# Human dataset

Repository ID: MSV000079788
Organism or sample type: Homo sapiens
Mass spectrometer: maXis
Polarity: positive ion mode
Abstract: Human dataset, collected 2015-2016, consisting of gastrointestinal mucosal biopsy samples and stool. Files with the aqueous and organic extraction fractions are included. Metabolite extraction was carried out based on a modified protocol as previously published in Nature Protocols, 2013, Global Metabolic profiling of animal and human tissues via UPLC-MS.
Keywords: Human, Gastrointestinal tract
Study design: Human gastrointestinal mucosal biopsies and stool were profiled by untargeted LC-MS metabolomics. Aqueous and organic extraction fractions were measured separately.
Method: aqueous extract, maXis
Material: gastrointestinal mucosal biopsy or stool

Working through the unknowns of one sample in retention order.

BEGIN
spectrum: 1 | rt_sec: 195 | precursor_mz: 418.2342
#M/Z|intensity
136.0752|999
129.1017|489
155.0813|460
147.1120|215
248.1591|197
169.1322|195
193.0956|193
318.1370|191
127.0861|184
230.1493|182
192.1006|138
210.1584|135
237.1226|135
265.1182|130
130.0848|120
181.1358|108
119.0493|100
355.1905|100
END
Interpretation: Low-mass fragments fit 147.1120 C6H15N2O2+.

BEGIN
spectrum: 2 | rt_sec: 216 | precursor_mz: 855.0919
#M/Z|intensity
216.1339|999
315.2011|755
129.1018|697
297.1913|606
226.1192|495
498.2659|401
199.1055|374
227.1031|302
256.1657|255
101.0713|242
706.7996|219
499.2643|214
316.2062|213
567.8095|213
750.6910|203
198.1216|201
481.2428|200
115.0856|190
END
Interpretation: Low-mass fragments fit 115.0856 C5H11N2O+, 101.0713 C4H9N2O+.

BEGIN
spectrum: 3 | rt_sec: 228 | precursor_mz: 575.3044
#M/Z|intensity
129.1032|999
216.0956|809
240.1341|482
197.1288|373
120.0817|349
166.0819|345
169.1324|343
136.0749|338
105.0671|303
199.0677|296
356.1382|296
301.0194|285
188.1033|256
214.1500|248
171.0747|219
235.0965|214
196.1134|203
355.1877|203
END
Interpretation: Low-mass fragments fit 129.1032 C6H13N2O+, 120.0817 C8H10N+.

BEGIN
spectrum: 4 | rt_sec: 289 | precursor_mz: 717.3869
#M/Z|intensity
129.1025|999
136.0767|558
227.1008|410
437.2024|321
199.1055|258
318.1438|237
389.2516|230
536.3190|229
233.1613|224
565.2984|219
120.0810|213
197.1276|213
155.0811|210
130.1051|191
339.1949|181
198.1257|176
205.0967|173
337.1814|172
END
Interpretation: Low-mass fragments fit 136.0767 C8H10NO+, 120.0810 C8H10N+.

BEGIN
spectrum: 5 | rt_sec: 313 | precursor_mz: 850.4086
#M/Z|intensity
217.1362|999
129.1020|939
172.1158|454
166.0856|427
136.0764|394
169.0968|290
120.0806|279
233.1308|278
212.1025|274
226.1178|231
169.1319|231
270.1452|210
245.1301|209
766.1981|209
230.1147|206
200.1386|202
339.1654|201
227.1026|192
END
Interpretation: Low-mass fragments fit 120.0806 C8H10N+.

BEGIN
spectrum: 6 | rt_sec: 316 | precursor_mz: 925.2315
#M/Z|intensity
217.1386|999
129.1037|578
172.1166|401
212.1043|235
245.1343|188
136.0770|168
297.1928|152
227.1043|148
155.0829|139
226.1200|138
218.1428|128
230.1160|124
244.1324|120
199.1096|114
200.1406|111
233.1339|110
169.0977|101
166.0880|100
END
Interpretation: Low-mass fragments fit 136.0770 C8H10NO+, 129.1037 C6H13N2O+.

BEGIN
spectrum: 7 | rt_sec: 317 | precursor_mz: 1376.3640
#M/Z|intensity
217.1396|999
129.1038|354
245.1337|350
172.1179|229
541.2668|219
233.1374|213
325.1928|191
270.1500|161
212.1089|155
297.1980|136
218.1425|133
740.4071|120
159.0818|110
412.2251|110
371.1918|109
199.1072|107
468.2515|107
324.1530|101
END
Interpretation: Low-mass fragments fit 172.1179 C6H14N5O+.

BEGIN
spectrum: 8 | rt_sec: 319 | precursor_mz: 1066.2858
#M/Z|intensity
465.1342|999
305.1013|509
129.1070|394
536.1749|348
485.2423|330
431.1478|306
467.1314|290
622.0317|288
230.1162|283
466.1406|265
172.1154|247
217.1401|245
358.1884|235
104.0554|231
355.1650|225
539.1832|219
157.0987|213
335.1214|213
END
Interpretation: No confident match or formula.

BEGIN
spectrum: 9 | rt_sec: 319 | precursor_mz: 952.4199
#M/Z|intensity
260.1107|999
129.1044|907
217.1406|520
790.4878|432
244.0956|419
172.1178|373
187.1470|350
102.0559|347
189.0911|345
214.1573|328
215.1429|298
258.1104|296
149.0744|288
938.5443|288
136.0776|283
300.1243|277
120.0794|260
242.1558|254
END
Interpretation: Low-mass fragments fit 172.1178 C6H14N5O+, 102.0559 C4H8NO2+.

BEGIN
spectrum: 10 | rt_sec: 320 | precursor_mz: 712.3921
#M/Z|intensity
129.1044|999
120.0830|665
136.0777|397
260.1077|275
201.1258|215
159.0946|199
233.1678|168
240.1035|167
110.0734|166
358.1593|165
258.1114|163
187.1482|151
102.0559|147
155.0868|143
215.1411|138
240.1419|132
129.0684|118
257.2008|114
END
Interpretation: Low-mass fragments fit 155.0868 C12H11+, 102.0559 C4H8NO2+.

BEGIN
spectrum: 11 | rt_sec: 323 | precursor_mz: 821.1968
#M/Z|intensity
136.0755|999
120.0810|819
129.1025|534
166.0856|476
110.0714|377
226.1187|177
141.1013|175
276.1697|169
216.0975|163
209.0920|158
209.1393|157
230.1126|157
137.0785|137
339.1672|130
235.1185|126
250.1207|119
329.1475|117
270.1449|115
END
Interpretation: Low-mass fragments fit 120.0810 C8H10N+.

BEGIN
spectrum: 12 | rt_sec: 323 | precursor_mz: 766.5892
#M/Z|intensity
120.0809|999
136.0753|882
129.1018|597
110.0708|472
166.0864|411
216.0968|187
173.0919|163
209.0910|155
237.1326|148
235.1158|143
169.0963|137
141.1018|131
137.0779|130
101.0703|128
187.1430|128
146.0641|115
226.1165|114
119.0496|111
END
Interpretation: Low-mass fragments fit 120.0809 C8H10N+, 101.0703 C4H9N2O+.

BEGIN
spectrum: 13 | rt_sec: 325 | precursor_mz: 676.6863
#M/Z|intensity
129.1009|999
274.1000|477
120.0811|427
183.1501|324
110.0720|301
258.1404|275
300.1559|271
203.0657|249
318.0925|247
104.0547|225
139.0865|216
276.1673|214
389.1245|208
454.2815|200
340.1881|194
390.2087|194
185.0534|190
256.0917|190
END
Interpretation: Low-mass fragments fit 120.0811 C8H10N+.

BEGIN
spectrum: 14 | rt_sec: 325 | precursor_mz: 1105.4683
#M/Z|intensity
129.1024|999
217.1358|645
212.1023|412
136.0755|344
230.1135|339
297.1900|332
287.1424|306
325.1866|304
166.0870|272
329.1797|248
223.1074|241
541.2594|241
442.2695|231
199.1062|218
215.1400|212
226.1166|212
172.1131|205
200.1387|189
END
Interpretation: Low-mass fragments fit 172.1131 C12H14N+.

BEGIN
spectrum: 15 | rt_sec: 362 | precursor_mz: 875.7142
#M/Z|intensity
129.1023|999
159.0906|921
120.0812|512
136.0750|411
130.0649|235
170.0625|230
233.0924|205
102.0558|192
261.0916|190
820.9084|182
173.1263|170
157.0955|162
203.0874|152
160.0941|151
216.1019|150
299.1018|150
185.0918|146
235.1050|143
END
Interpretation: Low-mass fragments fit 130.0649 C9H8N+, 120.0812 C8H10N+, 102.0558 C4H8NO2+.
